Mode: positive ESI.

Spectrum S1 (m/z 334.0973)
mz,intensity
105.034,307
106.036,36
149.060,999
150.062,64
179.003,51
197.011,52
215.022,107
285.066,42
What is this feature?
No confident formula. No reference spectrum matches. RT 429 s.

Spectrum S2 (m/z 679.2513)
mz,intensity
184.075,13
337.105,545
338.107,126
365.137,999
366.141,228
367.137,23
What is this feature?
Ranked ion formulas (unconfirmed): C40H39O10+ (100% of fragment height). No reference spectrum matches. RT 459 s.

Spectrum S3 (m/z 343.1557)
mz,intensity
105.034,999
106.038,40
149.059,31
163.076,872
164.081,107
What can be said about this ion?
Tentatively Di(propylene glycol) dibenzoate, CC(COCC(C)OC(=O)c1ccccc1)OC(=O)c1ccccc1 (C20H22O5, [M+H]+). Likely class: Benzene and substituted derivatives. Confidence 0.61. RT 459 s.
Possible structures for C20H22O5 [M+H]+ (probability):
- Di(propylene glycol) dibenzoate, CC(COCC(C)OC(=O)c1ccccc1)OC(=O)c1ccccc1 0.61
- 2-(2-benzoyloxypropoxy)propyl benzoate, CC(COC(=O)c1ccccc1)OCC(C)OC(=O)c1ccccc1 0.11
- 3-(3-benzoyloxypropoxy)propyl benzoate, O=C(OCCCOCCCOC(=O)c1ccccc1)c1ccccc1 0.10
- 2-(1-benzoyloxypropan-2-yloxy)propyl benzoate, CC(COC(=O)c1ccccc1)OC(C)COC(=O)c1ccccc1 0.09
- none of these 0.09
Annotated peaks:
- m/z 105.034 C7H5O+
- m/z 163.076 C10H11O2+

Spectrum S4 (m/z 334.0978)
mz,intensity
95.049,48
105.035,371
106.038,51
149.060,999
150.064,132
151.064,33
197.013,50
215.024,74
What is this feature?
No confident formula. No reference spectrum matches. RT 462 s.

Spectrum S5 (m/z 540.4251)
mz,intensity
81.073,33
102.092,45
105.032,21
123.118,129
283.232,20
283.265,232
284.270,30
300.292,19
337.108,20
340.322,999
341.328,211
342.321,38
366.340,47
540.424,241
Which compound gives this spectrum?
Likely formula C31H57NO6 ([M+H]+, ion C31H58NO6+). Likely class: Fatty Acyls. Confidence 0.81. RT 467 s.
Possible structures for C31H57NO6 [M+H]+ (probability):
- CCCCCCCCCCCCCCCC(=O)OCCN1C(C)(C)CC(OC(=O)CCC(=O)O)CC1(C)C (in silico) 0.23
- none of these 0.77
Annotated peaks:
- m/z 102.092 C5H12NO+
- m/z 123.118 C9H15+
- m/z 283.265 C18H35O2+
- m/z 340.322 C21H42NO2+
- m/z 366.340 C23H44NO2+
- m/z 540.424 C31H58NO6+ (precursor)

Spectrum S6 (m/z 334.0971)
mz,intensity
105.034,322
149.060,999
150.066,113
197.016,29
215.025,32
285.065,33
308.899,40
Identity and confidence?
No confident formula. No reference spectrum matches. RT 472 s.

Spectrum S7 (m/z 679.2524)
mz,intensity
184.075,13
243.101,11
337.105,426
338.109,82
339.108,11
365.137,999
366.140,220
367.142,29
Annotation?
Ranked ion formulas (unconfirmed): C40H39O10+ (100% of fragment height). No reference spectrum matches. RT 490 s.

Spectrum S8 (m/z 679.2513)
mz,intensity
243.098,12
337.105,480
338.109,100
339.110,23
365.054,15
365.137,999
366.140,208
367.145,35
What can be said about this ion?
Ranked ion formulas (unconfirmed): C40H39O10+ (96% of fragment height). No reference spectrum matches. RT 523 s.

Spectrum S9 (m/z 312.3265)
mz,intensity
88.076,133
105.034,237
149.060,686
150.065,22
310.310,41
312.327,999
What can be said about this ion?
The ion is C20H42NO+. A better scan would help confirm this. RT 533 s.

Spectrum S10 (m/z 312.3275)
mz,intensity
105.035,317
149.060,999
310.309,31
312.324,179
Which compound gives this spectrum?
The ion is C20H42NO+. A better scan would help confirm this. Some main peaks are unassigned, so the spectrum may be mixed. RT 538 s.

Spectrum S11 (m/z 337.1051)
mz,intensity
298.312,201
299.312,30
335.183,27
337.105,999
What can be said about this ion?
Tentative composition C18H18NaO5+. A better scan would help confirm this. RT 544 s.

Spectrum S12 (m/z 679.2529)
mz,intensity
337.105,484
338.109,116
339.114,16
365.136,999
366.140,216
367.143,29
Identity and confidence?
Ranked ion formulas (unconfirmed): C40H39O10+ (100% of fragment height). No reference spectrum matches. RT 555 s.

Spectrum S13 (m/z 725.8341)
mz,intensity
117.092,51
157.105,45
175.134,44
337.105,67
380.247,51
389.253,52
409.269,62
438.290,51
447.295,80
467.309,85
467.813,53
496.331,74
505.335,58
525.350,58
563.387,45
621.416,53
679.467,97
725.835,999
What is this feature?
No confident formula. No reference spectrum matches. RT 560 s.

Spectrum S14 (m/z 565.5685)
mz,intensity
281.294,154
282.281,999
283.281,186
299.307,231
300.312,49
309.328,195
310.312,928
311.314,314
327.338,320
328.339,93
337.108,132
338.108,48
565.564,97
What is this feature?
[M+H]+ of C36H72N2O2; probably N-[2-(hexadecanoylamino)ethyl]octadecanamide, CCCCCCCCCCCCCCCCCC(=O)NCCNC(=O)CCCCCCCCCCCCCCC or a near isomer. Likely class: Fatty Acyls. Confidence 0.73. RT 562 s.
Possible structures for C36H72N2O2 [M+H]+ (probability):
- N-[2-(hexadecanoylamino)ethyl]octadecanamide, CCCCCCCCCCCCCCCCCC(=O)NCCNC(=O)CCCCCCCCCCCCCCC 0.73
- none of these 0.27
Annotated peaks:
- m/z 281.294 C18H37N2+
- m/z 282.281 C18H36NO+
- m/z 299.307 C18H39N2O+
- m/z 309.328 C20H41N2+
- m/z 310.312 C20H40NO+
- m/z 327.338 C20H43N2O+
- m/z 565.564 C36H73N2O2+ (precursor)

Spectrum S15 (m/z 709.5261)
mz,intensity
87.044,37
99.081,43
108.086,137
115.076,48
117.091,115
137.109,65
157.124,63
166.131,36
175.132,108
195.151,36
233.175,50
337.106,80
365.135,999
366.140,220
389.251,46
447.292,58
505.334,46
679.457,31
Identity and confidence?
By mass alone: 157.124 C9H17O2+, 137.109 C8H13N2+. No confident formula. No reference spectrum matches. RT 565 s.

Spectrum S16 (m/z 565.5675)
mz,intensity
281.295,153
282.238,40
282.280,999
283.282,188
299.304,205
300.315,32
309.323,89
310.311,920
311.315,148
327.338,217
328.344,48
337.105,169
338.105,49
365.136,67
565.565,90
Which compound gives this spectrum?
[M+H]+ of C36H72N2O2; probably N-[2-(hexadecanoylamino)ethyl]octadecanamide, CCCCCCCCCCCCCCCCCC(=O)NCCNC(=O)CCCCCCCCCCCCCCC or a near isomer. Likely class: Fatty Acyls. Confidence 0.73. RT 567 s.
Possible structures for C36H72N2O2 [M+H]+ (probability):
- N-[2-(hexadecanoylamino)ethyl]octadecanamide, CCCCCCCCCCCCCCCCCC(=O)NCCNC(=O)CCCCCCCCCCCCCCC 0.73
- none of these 0.27
Annotated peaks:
- m/z 281.295 C18H37N2+
- m/z 282.280 C18H36NO+
- m/z 299.304 C18H39N2O+
- m/z 309.323 C20H41N2+
- m/z 310.311 C20H40NO+
- m/z 327.338 C20H43N2O+
- m/z 565.565 C36H73N2O2+ (precursor)

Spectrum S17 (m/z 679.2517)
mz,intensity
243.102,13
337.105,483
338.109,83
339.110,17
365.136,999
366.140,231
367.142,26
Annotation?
Ranked ion formulas (unconfirmed): C40H39O10+ (100% of fragment height). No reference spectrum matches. RT 587 s.

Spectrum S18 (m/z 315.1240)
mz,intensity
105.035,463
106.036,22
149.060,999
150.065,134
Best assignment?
[M+H]+ of C18H18O5; probably Diethylene glycol dibenzoate, O=C(OCCOCCOC(=O)c1ccccc1)c1ccccc1 or a near isomer. Confidence 0.89. RT 588 s.
Possible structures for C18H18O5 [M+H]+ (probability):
- Diethylene glycol dibenzoate, O=C(OCCOCCOC(=O)c1ccccc1)c1ccccc1 0.42
- none of these 0.58
Annotated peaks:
- m/z 105.035 C7H5O+
- m/z 149.060 C9H9O2+

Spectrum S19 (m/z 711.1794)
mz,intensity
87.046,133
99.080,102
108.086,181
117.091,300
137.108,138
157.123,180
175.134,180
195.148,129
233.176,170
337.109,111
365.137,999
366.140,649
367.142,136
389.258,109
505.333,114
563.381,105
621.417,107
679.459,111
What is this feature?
By mass alone: 87.046 C4H7O2+. No confident formula. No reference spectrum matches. RT 599 s.

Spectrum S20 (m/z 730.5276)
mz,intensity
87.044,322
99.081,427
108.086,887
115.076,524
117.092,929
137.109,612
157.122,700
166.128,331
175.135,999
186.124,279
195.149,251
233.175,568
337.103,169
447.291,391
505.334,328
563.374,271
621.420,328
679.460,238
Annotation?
By mass alone: 137.109 C8H13N2+, 87.044 C4H7O2+. No confident formula. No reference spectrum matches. RT 610 s.

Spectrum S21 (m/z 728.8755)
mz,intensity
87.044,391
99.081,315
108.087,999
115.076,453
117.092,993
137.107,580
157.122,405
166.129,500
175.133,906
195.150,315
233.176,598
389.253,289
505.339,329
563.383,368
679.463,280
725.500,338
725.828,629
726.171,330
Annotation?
By mass alone: 87.044 C4H7O2+. No confident formula. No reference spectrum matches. RT 613 s.

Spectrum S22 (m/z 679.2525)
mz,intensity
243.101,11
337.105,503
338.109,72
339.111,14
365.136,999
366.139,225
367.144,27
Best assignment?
Ranked ion formulas (unconfirmed): C40H39O10+ (100% of fragment height). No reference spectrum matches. RT 619 s.

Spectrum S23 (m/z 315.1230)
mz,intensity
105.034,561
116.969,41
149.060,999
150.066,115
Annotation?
[M+H]+ of C18H18O5; probably Diethylene glycol dibenzoate, O=C(OCCOCCOC(=O)c1ccccc1)c1ccccc1 or a near isomer. Confidence 0.89. RT 625 s.
Possible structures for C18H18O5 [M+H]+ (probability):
- Diethylene glycol dibenzoate, O=C(OCCOCCOC(=O)c1ccccc1)c1ccccc1 0.42
- none of these 0.58
Annotated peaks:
- m/z 105.034 C7H5O+
- m/z 149.060 C9H9O2+

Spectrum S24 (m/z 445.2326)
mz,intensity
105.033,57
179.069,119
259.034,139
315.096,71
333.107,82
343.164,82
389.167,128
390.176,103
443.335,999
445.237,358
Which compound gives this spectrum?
Tentative composition C20H39NaO7P+. RT 633 s.

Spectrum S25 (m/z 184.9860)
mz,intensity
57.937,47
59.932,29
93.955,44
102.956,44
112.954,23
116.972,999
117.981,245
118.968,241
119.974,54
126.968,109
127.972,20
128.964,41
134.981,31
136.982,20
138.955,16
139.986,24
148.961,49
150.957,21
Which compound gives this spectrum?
Reads as inorganic or metal-containing ion. Confidence 0.80. RT 634 s.

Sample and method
Mass spectrometer: maXis
Sample metadata: run type: blank; method: C18 RP-UPLC maXis Impact positive mode
Tags: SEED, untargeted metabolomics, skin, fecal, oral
